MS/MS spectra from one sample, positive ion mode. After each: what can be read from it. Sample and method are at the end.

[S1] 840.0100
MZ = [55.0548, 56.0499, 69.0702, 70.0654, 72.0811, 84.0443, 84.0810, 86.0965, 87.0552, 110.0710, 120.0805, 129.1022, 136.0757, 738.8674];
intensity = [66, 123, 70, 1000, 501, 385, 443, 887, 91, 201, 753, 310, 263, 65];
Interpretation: By mass alone: 136.0757 C8H10NO+, 129.1022 C6H13N2O+, 120.0805 C8H10N+, 110.0710 C5H8N3+, 87.0552 C3H7N2O+, 86.0965 C5H12N+, 84.0810 C5H10N+, 84.0443 C4H6NO+, 72.0811 C4H10N+, 70.0654 C4H8N+, 69.0702 C5H9+, 56.0499 C3H6N+, 55.0548 C4H7+. Often a marker: 136.0757 (tyrosine immonium), 120.0805 (phenylalanine immonium), 110.0710 (histidine immonium); isomers are possible. Observed at 303 s.

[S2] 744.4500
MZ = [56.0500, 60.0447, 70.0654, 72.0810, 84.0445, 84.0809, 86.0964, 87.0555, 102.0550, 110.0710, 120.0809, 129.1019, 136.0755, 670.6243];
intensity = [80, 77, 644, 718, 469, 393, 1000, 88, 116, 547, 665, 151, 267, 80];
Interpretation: Ranked ion formulas (unconfirmed): C34H62N7O11+, score 0.10. By mass alone: 136.0755 C8H10NO+, 129.1019 C6H13N2O+, 120.0809 C8H10N+, 110.0710 C5H8N3+, 102.0550 C4H8NO2+, 87.0555 C3H7N2O+, 86.0964 C5H12N+, 84.0809 C5H10N+, 84.0445 C4H6NO+, 72.0810 C4H10N+, 70.0654 C4H8N+, 60.0447 C2H6NO+, 56.0500 C3H6N+. Often a marker: 136.0755 (tyrosine immonium), 120.0809 (phenylalanine immonium), 110.0710 (histidine immonium); isomers are possible. Observed at 265 s.

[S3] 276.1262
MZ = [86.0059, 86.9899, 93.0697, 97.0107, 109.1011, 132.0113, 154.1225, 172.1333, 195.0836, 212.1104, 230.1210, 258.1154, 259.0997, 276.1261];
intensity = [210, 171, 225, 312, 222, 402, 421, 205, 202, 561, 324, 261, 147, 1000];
ann = ["C3H4NS+", "C3H3OS+", "C7H9+", "C5H5S+", "C8H13+", "C4H6NO2S+", "C9H16NO+", "C9H18NO2+", "C11H15OS+ loss of CH7NO3", "C11H18NOS+ loss of CH2O2 + H2O", "C11H20NO2S+ loss of CH2O2", "C12H20NO3S+ loss of H2O", "C12H19O4S+ loss of NH3", "precursor"]
Interpretation: [M+H]+ of C12H21NO4S; best candidate, uncertain: 2-(7-carboxyheptyl)-1,3-thiazolidine-4-carboxylic acid, O=C(O)CCCCCCCC1NC(C(=O)O)CS1. Observed at 167 s.
Possible structures for C12H21NO4S [M+H]+ (probability): 2-(7-carboxyheptyl)-1,3-thiazolidine-4-carboxylic acid, O=C(O)CCCCCCCC1NC(C(=O)O)CS1, p=68%; none of these, p=32%

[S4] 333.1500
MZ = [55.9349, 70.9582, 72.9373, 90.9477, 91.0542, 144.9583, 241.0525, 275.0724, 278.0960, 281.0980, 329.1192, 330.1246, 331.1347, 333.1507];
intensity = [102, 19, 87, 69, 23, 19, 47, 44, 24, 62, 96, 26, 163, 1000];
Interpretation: Probably not a sample metabolite as such: iron adduct ion, FeC18H29O2+. Observed at 445 s.

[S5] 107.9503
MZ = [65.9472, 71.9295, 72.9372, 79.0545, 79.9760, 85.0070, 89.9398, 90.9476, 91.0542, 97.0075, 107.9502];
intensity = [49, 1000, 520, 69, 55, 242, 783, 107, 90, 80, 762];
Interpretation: Reads as inorganic or metal-containing ion. Observed at 244 s.

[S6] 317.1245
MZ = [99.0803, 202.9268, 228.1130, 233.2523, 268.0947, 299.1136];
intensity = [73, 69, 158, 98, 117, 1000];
ann = ["C6H11O+", "", "C13H14N3O+ loss of C2H3NO3", "", "C14H12N4O2+•", "C15H15N4O3+ loss of H2O"]
Interpretation: C15H17N4O4+; most likely C15H16N4O4 as [M+H]+. No structure assigned. Observed at 176 s.

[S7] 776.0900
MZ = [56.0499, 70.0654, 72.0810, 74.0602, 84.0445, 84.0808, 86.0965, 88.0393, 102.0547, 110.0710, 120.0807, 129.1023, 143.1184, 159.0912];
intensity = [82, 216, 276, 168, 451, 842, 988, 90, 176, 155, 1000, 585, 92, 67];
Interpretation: By mass alone: 159.0912 C10H11N2+, 143.1184 C7H15N2O+, 129.1023 C6H13N2O+, 120.0807 C8H10N+, 110.0710 C5H8N3+, 102.0547 C4H8NO2+, 88.0393 C3H6NO2+, 86.0965 C5H12N+, 84.0808 C5H10N+, 84.0445 C4H6NO+, 74.0602 C3H8NO+, 72.0810 C4H10N+, 70.0654 C4H8N+, 56.0499 C3H6N+. Often a marker: 120.0807 (phenylalanine immonium), 110.0710 (histidine immonium), 86.0965 (leucine or isoleucine immonium); isomers are possible. Observed at 247 s.

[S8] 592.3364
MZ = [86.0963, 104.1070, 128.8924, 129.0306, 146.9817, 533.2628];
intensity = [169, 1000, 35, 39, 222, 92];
ann = ["C5H12N+", "C5H14NO+", "", "", "C2H5NaO4P+", "C27H43NaO7P+ loss of C3H9N"]
Interpretation: Likely the lipid LPC 22:5 (C30H52NO7P, [M+Na]+). Observed at 370 s.

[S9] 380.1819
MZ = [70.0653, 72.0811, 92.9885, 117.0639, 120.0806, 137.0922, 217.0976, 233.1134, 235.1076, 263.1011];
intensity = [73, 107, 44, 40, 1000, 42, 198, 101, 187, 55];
ann = ["C4H8N+", "C4H10N+", "", "", "C8H10N+", "C4H13N2O3+", "C12H13N2O2+", "C9H17N2O5+", "C12H15N2O3+", ""]
Interpretation: Likely Phe-Asp-Val, CC(C)C(NC(=O)C(CC(=O)O)NC(=O)C(N)Cc1ccccc1)C(=O)O or a close isomer (C18H25N3O6, [M+H]+). Likely class: Carboxylic acids and derivatives. Observed at 157 s.
Possible structures for C18H25N3O6 [M+H]+ (probability): Phe-Asp-Val, CC(C)C(NC(=O)C(CC(=O)O)NC(=O)C(N)Cc1ccccc1)C(=O)O, p=71%; none of these, p=29%

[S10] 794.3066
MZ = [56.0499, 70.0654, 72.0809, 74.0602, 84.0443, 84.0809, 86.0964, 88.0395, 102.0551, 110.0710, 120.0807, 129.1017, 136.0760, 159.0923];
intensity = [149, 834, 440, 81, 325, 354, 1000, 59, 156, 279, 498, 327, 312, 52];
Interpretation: By mass alone: 136.0760 C8H10NO+, 129.1017 C6H13N2O+, 120.0807 C8H10N+, 110.0710 C5H8N3+, 102.0551 C4H8NO2+, 88.0395 C3H6NO2+, 86.0964 C5H12N+, 84.0809 C5H10N+, 84.0443 C4H6NO+, 74.0602 C3H8NO+, 72.0809 C4H10N+, 70.0654 C4H8N+, 56.0499 C3H6N+. Often a marker: 136.0760 (tyrosine immonium), 120.0807 (phenylalanine immonium), 110.0710 (histidine immonium); isomers are possible. Observed at 305 s.

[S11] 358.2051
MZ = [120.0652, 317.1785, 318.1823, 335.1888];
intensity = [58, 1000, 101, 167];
ann = ["C4H10NO3+", "C16H29O4S+ loss of C2H3N", "", ""]
Interpretation: Ion formula probably C18H32NO4S+. A better scan would help confirm this. Observed at 447 s.

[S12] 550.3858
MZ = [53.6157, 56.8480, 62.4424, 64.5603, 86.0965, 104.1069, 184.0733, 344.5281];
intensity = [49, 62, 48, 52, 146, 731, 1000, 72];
ann = ["", "", "", "", "C5H12N+", "C5H14NO+", "C5H15NO4P+", ""]
Interpretation: C28H57NO7P+; most likely C28H56NO7P as [M+H]+. No structure assigned. Observed at 418 s.

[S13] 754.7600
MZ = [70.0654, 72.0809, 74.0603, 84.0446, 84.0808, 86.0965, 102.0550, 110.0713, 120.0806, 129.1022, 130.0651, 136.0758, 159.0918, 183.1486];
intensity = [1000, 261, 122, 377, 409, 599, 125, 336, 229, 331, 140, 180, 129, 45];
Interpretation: By mass alone: 159.0918 C10H11N2+, 136.0758 C8H10NO+, 130.0651 C9H8N+, 129.1022 C6H13N2O+, 120.0806 C8H10N+, 110.0713 C5H8N3+, 102.0550 C4H8NO2+, 86.0965 C5H12N+, 84.0808 C5H10N+, 84.0446 C4H6NO+, 74.0603 C3H8NO+, 72.0809 C4H10N+, 70.0654 C4H8N+. Often a marker: 136.0758 (tyrosine immonium), 120.0806 (phenylalanine immonium), 110.0713 (histidine immonium); isomers are possible. Observed at 267 s.

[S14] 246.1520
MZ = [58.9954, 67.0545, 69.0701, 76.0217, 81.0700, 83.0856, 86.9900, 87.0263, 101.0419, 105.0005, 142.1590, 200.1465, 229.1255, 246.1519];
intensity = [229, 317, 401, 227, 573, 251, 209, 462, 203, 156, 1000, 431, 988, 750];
ann = ["C2H3S+", "C5H7+", "C5H9+", "C2H6NS+", "C6H9+", "C6H11+", "C3H3OS+", "C4H7S+", "C5H9S+", "C3H5O2S+", "C9H20N+", "C11H22NS+ loss of CH2O2", "C12H21O2S+ loss of NH3", "precursor"]
Interpretation: [M+H]+ of C12H23NO2S, probably 2-octyl-1,3-thiazolidine-4-carboxylic acid, CCCCCCCCC1NC(C(=O)O)CS1. Observed at 260 s.
Possible structures for C12H23NO2S [M+H]+ (probability): 2-octyl-1,3-thiazolidine-4-carboxylic acid, CCCCCCCCC1NC(C(=O)O)CS1, p=70%; none of these, p=30%

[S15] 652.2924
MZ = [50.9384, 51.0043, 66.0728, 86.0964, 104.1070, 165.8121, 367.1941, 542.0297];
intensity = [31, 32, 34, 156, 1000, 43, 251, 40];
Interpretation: By mass alone: 104.1070 C5H14NO+, 86.0964 C5H12N+. Often a marker: 104.1070 (choline), 86.0964 (leucine or isoleucine immonium); isomers are possible. Observed at 360 s.

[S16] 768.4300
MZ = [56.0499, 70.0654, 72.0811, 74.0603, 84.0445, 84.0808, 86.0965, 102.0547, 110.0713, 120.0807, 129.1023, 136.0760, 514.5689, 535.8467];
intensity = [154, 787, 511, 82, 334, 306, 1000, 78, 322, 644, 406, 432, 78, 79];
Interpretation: By mass alone: 136.0760 C8H10NO+, 129.1023 C6H13N2O+, 120.0807 C8H10N+, 110.0713 C5H8N3+, 102.0547 C4H8NO2+, 86.0965 C5H12N+, 84.0808 C5H10N+, 84.0445 C4H6NO+, 74.0603 C3H8NO+, 72.0811 C4H10N+, 70.0654 C4H8N+, 56.0499 C3H6N+. Often a marker: 136.0760 (tyrosine immonium), 120.0807 (phenylalanine immonium), 110.0713 (histidine immonium); isomers are possible. Observed at 305 s.

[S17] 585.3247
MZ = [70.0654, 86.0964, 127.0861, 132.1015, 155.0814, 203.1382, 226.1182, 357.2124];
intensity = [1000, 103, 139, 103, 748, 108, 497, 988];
ann = ["C4H8N+", "C5H12N+", "C6H11N2O+", "C6H14NO2+", "C7H11N2O2+", "C9H19N2O3+", "C10H16N3O3+", ""]
Interpretation: C26H45N6O9+; most likely C26H44N6O9 as [M+H]+. No structure assigned. Observed at 179 s.

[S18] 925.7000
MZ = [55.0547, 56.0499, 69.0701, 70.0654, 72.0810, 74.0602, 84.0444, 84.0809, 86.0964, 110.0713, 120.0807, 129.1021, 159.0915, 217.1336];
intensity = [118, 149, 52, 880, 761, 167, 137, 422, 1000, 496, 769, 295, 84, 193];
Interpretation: By mass alone: 159.0915 C10H11N2+, 129.1021 C6H13N2O+, 120.0807 C8H10N+, 110.0713 C5H8N3+, 86.0964 C5H12N+, 84.0809 C5H10N+, 84.0444 C4H6NO+, 74.0602 C3H8NO+, 72.0810 C4H10N+, 70.0654 C4H8N+, 69.0701 C5H9+, 56.0499 C3H6N+, 55.0547 C4H7+. Often a marker: 120.0807 (phenylalanine immonium), 110.0713 (histidine immonium), 86.0964 (leucine or isoleucine immonium); isomers are possible. Observed at 268 s.

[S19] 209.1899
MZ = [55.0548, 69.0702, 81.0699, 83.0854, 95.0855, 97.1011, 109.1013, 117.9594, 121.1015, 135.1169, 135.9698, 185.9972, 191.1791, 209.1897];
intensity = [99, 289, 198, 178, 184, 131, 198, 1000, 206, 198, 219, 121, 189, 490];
ann = ["C4H7+", "C5H9+", "C6H9+", "C6H11+", "C7H11+", "C7H13+", "C8H13+", "", "C9H13+ loss of C5H12O", "C10H15+ loss of C4H10O", "", "", "C14H23+ loss of H2O", "precursor"]
Interpretation: The ion is C14H25O+. Observed at 416 s.

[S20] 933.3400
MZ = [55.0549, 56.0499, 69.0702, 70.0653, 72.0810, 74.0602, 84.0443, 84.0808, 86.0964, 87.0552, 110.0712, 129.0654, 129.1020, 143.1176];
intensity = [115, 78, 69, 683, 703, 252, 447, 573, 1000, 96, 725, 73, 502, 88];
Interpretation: By mass alone: 143.1176 C7H15N2O+, 129.1020 C6H13N2O+, 129.0654 C5H9N2O2+, 110.0712 C5H8N3+, 87.0552 C3H7N2O+, 86.0964 C5H12N+, 84.0808 C5H10N+, 84.0443 C4H6NO+, 74.0602 C3H8NO+, 72.0810 C4H10N+, 70.0653 C4H8N+, 69.0702 C5H9+, 56.0499 C3H6N+. Often a marker: 110.0712 (histidine immonium), 86.0964 (leucine or isoleucine immonium), 84.0808 (lysine or pipecolate immonium); isomers are possible. Observed at 203 s.

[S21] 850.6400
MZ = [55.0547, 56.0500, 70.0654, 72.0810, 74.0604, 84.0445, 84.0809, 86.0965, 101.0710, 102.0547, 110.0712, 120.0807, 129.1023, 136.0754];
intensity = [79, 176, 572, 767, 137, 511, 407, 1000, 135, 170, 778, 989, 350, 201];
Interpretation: By mass alone: 136.0754 C8H10NO+, 129.1023 C6H13N2O+, 120.0807 C8H10N+, 110.0712 C5H8N3+, 102.0547 C4H8NO2+, 101.0710 C4H9N2O+, 86.0965 C5H12N+, 84.0809 C5H10N+, 84.0445 C4H6NO+, 74.0604 C3H8NO+, 72.0810 C4H10N+, 70.0654 C4H8N+, 56.0500 C3H6N+, 55.0547 C4H7+. Often a marker: 136.0754 (tyrosine immonium), 120.0807 (phenylalanine immonium), 110.0712 (histidine immonium); isomers are possible. Observed at 264 s.

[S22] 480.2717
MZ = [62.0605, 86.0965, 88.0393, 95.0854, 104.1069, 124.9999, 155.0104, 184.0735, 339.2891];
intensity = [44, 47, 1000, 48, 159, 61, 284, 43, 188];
ann = ["C2H8NO+", "C5H12N+", "C3H6NO2+", "C7H11+", "C5H14NO+", "C2H6O4P+", "C3H8O5P+", "C5H15NO4P+", "C21H39O3+"]
Interpretation: Ion formula probably C22H43NO8P+. Observed at 386 s.

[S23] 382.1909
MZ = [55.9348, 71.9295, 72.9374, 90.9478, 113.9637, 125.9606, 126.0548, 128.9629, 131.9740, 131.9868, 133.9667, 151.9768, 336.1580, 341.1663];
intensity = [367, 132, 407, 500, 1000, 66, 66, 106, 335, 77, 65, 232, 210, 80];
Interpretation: Probably not a sample metabolite as such: iron adduct ion, FeC18H34N2O3+. Observed at 449 s.

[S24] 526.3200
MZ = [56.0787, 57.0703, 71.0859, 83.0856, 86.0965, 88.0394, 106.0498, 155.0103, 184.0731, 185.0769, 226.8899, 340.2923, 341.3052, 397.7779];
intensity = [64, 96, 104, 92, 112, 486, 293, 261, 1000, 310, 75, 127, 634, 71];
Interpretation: By mass alone: 106.0498 C3H8NO3+, 88.0394 C3H6NO2+, 86.0965 C5H12N+, 83.0856 C6H11+, 71.0859 C5H11+, 57.0703 C4H9+. Observed at 401 s.

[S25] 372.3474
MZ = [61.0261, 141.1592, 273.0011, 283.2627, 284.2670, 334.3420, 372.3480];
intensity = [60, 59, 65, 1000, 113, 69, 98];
ann = ["", "", "", "C18H35O2+ loss of C4H11NO", "", "", "precursor"]
Interpretation: Ion formula probably C22H46NO3+. Observed at 404 s.

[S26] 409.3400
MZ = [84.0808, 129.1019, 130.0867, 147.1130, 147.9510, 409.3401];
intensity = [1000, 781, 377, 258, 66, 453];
ann = ["C5H10N+", "C6H13N2O+", "C6H12NO2+", "C6H15N2O2+", "", "precursor"]
Interpretation: A weak lead: FA 18:2 amide of lysine, C24H44N2O3, [M+H]+. Observed at 345 s.

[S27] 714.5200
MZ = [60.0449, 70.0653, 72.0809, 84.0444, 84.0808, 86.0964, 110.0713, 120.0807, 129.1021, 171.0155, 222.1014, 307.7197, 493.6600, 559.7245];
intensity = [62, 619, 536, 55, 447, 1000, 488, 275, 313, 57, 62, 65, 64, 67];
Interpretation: Ranked ion formulas (unconfirmed): C45H68N3O4+, score 0.24. By mass alone: 129.1021 C6H13N2O+, 120.0807 C8H10N+, 110.0713 C5H8N3+, 86.0964 C5H12N+, 84.0808 C5H10N+, 84.0444 C4H6NO+, 72.0809 C4H10N+, 70.0653 C4H8N+, 60.0449 C2H6NO+. Often a marker: 120.0807 (phenylalanine immonium), 110.0713 (histidine immonium), 86.0964 (leucine or isoleucine immonium); isomers are possible. Observed at 263 s.

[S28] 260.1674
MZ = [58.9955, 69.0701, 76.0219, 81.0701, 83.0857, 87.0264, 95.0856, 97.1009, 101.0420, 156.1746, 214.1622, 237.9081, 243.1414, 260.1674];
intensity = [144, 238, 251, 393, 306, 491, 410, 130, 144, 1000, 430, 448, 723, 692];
ann = ["C2H3S+", "C5H9+", "C2H6NS+", "C6H9+", "C6H11+", "C4H7S+", "C7H11+", "C7H13+", "C5H9S+", "C10H22N+", "C12H24NS+ loss of CH2O2", "", "C13H23O2S+ loss of NH3", "precursor"]
Interpretation: [M+H]+ of C13H25NO2S; best candidate, uncertain: 2-nonyl-1,3-thiazolidine-4-carboxylic acid, CCCCCCCCCC1NC(C(=O)O)CS1. Likely class: Carboxylic acids and derivatives. Observed at 284 s.
Possible structures for C13H25NO2S [M+H]+ (probability): 2-nonyl-1,3-thiazolidine-4-carboxylic acid, CCCCCCCCCC1NC(C(=O)O)CS1, p=61%; none of these, p=39%

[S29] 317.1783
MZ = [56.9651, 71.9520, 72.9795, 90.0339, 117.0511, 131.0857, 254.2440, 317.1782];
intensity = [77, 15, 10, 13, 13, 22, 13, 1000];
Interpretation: By mass alone: 131.0857 C10H11+, 90.0339 C6H4N+. Observed at 447 s.

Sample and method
Source: Mus musculus
Instrument: Q Exactive
Study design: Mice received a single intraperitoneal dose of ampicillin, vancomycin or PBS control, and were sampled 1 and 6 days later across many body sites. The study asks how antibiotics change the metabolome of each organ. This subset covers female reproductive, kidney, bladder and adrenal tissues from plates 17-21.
This injection: method: C18 reverse phase, positive ESI, Q Exactive; material: kidney; extract: methanol-water (1:1); sex: female
Title: ABX 3D Mouse Plates 17-21
MassIVE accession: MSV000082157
